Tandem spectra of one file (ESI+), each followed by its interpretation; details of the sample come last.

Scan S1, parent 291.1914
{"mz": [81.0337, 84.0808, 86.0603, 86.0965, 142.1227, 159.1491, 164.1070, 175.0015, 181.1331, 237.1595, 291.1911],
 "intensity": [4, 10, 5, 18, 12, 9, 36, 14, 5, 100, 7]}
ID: Ion formula probably C13H27N2O5+. Estimated probability 0.51. RT = 0.4 min.
Ranked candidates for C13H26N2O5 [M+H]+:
CCC(=O)NCCCCCNCC(=O)C(O)C(O)CO (in silico): 0.13
something else: 0.87
Peaks:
291.1911: C13H27N2O5+ (precursor)
237.1595: C13H21N2O2+ (3 H2O lost)
181.1331: C10H17N2O+
164.1070: C10H14NO+
159.1491: C8H19N2O+
142.1227: C8H16NO+
86.0965: C5H12N+
86.0603: C4H8NO+
84.0808: C5H10N+
81.0337: C5H5O+

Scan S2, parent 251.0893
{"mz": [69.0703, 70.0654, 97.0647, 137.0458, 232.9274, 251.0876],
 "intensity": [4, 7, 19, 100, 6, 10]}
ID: Small ions: 137.0458 C5H5N4O+, 97.0647 C6H9O+, 70.0654 C4H8N+. Candidate ion formulas, none certain: C9H11N6O3+ (81% of fragment height). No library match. RT = 0.7 min

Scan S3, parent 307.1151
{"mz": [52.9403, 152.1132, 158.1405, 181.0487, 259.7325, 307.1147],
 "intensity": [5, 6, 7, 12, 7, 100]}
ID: Ion formula probably C14H20NaO6+. This ion alone may not settle the call. RT = 2.1 min

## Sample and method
Source given for the study: environmental samples
MS platform: Q Exactive
Method: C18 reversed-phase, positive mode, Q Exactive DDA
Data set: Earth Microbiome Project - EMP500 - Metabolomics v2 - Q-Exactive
